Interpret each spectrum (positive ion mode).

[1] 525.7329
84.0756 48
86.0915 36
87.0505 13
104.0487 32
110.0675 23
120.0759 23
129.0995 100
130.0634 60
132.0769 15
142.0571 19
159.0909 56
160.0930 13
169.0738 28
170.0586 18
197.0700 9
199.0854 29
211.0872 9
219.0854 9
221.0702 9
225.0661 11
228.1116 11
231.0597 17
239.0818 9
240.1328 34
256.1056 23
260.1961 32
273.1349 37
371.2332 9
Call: Fragments with one fitting formula: 159.0909 C10H11N2+, 104.0487 C7H6N+. No formula scored well. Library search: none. Retention 239 s.

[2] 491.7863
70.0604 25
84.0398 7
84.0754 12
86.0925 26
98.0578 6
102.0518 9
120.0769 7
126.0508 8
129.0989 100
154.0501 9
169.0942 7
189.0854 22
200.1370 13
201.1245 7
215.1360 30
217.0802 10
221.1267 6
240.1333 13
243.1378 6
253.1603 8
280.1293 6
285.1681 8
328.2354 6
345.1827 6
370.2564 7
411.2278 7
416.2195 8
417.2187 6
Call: Fragments with one fitting formula: 154.0501 C7H8NO3+. No formula scored well. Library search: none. Retention 260 s.

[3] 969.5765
141.0962 5
169.0962 11
169.1322 11
197.1283 28 C10H17N2O2+
199.1789 6
227.1766 8
228.1769 5
316.1673 13
324.2300 15
365.2178 6
379.2000 11
423.2984 7
430.2056 8
431.1933 11
501.1916 9
502.1895 5
502.2710 6
512.2830 5
530.2676 7
547.2876 100
548.2916 30
572.2212 17
573.2197 6 C27H33N4O10+
643.2548 12
644.2515 8
743.4115 28
744.4163 6
969.5671 8 precursor
Call: Tentative composition C48H77N10O11+. Confidence 0.65. Retention 298 s.

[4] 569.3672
70.0607 19
84.0392 7
84.0756 9
86.0917 38
101.0671 7
129.0983 57
131.1138 9
183.1492 9 C10H19N2O+
185.1644 6 C10H21N2O+
197.1280 13 C10H17N2O2+
201.1216 100
202.1264 8
214.1528 21
224.1382 8
225.1239 7 C11H17N2O3+
228.1717 14
229.1184 46 C10H17N2O4+
229.1536 83
230.1565 15
242.1501 44 C11H20N3O3+
243.1520 6
256.1670 6
341.2195 14
342.2018 15 C16H28N3O5+
355.2332 13 C17H31N4O4+
440.3246 10
470.2655 11
551.3598 6
Call: C27H49N6O7+; most likely C27H48N6O7 as [M+H]+. No structure assigned. Confidence 0.71. Retention 315 s.

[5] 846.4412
107.0823 1
119.0815 14
120.0834 1
129.0444 1
135.0775 7
136.0791 1
181.0818 1
281.1364 6
415.2131 8 C24H31O6+
416.2185 3
437.1129 1
437.1937 100 C26H29O6+
438.1970 16
439.2039 1
453.1677 1
808.0030 1
Call: Tentative composition C48H64NO12+. Another ion of the same compound would help confirm this. Confidence 0.69. Retention 412 s.

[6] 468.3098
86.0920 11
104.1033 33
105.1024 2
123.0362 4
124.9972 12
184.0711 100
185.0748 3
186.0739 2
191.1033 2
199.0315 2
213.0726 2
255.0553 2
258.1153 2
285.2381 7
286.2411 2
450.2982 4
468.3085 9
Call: Composition C22H47NO7P+; not identified further. A better scan would help confirm this. Retention 421 s.

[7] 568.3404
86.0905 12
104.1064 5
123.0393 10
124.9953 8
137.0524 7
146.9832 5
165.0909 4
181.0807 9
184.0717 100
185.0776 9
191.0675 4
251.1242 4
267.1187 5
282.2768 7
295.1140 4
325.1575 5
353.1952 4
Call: Composition C30H51NO7P+; not identified further. A better scan would help confirm this. Retention 446 s.

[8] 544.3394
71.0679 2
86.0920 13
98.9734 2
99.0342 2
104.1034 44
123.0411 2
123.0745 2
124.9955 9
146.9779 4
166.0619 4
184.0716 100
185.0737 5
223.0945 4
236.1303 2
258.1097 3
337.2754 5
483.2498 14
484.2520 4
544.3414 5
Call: Composition C28H51NO7P+; not identified further. A better scan would help confirm this. Retention 451 s.

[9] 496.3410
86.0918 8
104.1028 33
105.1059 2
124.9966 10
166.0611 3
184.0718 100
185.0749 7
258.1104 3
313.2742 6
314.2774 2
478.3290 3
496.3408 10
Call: Tentative composition C24H51NO7P+. A better scan would help confirm this. Retention 465 s.

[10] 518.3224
69.0645 2
86.0920 8
104.1030 44
105.1031 2
133.0974 2
146.9784 23
162.9425 2
184.0726 6
195.0977 2
240.1020 2
313.2747 29 C19H37O3+
314.2770 7
415.2192 3
459.2494 100 C21H41NaO7P+
460.2540 28
461.2570 9
478.3311 3
479.3381 4
515.3123 2
518.3229 7 precursor
Call: Probably LPC 16:0, C24H50NO7P, as [M+Na]+. Confidence 0.85. Retention 465 s.

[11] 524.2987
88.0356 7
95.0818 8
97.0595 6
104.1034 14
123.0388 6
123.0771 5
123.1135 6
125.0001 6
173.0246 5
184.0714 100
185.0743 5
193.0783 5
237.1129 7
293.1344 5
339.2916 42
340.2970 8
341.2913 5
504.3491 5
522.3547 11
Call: Tentative composition C24H47NO9P+. A better scan would help confirm this. Retention 474 s.

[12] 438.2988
81.0676 1
83.0782 2
84.0761 4
97.1008 2
98.9791 5
99.0756 1
123.0393 3
155.0089 5
266.2844 100 C18H36N+
267.2870 19
268.2918 2
284.2952 16 C18H38NO+
285.2975 5
364.2632 4
420.2845 2
421.2945 2
438.3029 5 precursor
Call: Probably LPE O-16:1, C21H44NO6P, as [M+H]+. Another ion of the same compound would help confirm this. Confidence 0.71. Retention 475 s.

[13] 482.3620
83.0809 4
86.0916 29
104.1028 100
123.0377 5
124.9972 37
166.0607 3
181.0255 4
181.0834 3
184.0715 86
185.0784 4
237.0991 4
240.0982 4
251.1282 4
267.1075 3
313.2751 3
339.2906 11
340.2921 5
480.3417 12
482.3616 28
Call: Composition C24H53NO6P+; not identified further. A better scan would help confirm this. Much of the strong signal is not assigned to this ion. Retention 476 s.

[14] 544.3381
86.0927 10
104.1015 36
123.0382 6
146.9792 23
181.0806 9
253.1055 5
339.2898 26 C21H39O3+
340.2944 7
441.2382 5 C21H39NaO6P+
485.2642 100 C23H43NaO7P+
486.2680 29
486.3226 5
487.2718 9
544.3345 6 precursor
Call: C26H52NNaO7P+; most likely C26H52NO7P as [M+Na]+. No structure assigned. Class: Glycerophospholipids. A better scan would help confirm this. Confidence 0.92. Retention 476 s.

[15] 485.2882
71.0820 3
83.0796 2
85.0964 5
86.0906 3
95.0796 3
97.0966 3
98.9793 15
104.1012 4
109.0963 3
123.0349 4
123.1137 3
137.0947 2
155.0078 12
173.0192 6
181.0843 3
184.0724 6
235.1381 2
239.2369 5 C16H31O+
247.0613 3
313.2739 100 C19H37O3+
314.2760 23
315.2803 3
483.3621 3
Call: Probably LPG 16:0, C22H45O9P, as [M+H]+. Another ion of the same compound would help confirm this. Confidence 0.76. Retention 479 s.

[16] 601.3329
98.9777 6
99.0414 8
109.0928 6
123.0799 5 C8H11O+
123.1134 7
155.0084 11
173.0213 5 C3H10O6P+
179.0979 7
267.2685 6 C18H35O+
341.3064 100 C21H41O3+
342.3100 30
Call: Tentatively the lipid LPI 18:0 (C27H53O12P, [M+H]+). Confidence 0.52. Retention 503 s.

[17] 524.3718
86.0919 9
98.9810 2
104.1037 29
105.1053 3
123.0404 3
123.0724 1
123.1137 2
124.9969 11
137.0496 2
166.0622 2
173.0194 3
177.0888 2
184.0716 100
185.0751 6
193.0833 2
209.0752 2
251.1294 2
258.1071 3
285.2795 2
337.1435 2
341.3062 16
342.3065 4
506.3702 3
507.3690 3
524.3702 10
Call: Composition C26H55NO7P+; not identified further. A better scan would help confirm this. Retention 508 s.

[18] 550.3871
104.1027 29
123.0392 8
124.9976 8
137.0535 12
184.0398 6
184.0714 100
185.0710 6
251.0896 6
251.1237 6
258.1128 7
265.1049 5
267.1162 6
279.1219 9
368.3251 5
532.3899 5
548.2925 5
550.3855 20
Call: Tentative composition C28H57NO7P+. A better scan would help confirm this. Retention 518 s.

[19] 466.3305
97.0600 2
98.9791 3
123.0372 3
155.0074 7
193.0803 2
219.0977 2
223.0932 3
237.1064 2
294.3158 100 C20H40N+
295.1140 3
295.3181 21
296.3225 3
312.3258 17 C20H42NO+
313.3261 9
392.2889 4
448.3155 2
466.3324 6 precursor
Call: Tentatively the lipid LPE O-18:1 (C23H48NO6P, [M+H]+). Another ion of the same compound would help confirm this. Confidence 0.57. Retention 519 s.

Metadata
Sample origin: Homo sapiens
Acquired on: maXis
Preparation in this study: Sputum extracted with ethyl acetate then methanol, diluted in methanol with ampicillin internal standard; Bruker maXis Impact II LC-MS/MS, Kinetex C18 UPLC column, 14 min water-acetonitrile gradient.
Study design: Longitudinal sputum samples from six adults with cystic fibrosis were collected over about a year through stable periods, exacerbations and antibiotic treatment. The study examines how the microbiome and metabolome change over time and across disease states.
This injection: extract: ethyl acetate and methanol; method: Bruker maXis Impact II, C18 reversed-phase LC-MS/MS; material: sputum; clinical group: cystic fibrosis
Data set: Longitudinal CF Sputum Samples
